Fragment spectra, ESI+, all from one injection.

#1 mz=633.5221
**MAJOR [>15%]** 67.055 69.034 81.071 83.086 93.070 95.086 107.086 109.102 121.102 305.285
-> Candidate ion formulas, none certain: C36H74O6P+ (85% of fragment height). By mass alone: 121.102 C9H13+, 109.102 C8H13+, 107.086 C8H11+, 95.086 C7H11+, 93.070 C7H9+, 83.086 C6H11+, 81.071 C6H9+. It comes off at 17.9 min.

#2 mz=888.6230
**MAJOR [>15%]** 184.073 262.253 264.269 610.593 628.604 790.656
**MINOR [<15%]** 185.077 280.264 598.592 612.608
-> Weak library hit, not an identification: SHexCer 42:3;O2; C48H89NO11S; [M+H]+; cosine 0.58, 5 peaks. It comes off at 17.9 min.

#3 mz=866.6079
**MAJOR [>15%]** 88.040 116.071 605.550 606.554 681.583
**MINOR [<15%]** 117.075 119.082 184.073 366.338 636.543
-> By mass alone: 119.082 C4H11N2O2+, 116.071 C5H10NO2+, 88.040 C3H6NO2+. It comes off at 17.9 min.

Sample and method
Organism: Mus musculus
Instrument: Q Exactive
Material: whole brain
Genotype: wild type
Extract: chloroform lipid extract, 3x diluted
Project: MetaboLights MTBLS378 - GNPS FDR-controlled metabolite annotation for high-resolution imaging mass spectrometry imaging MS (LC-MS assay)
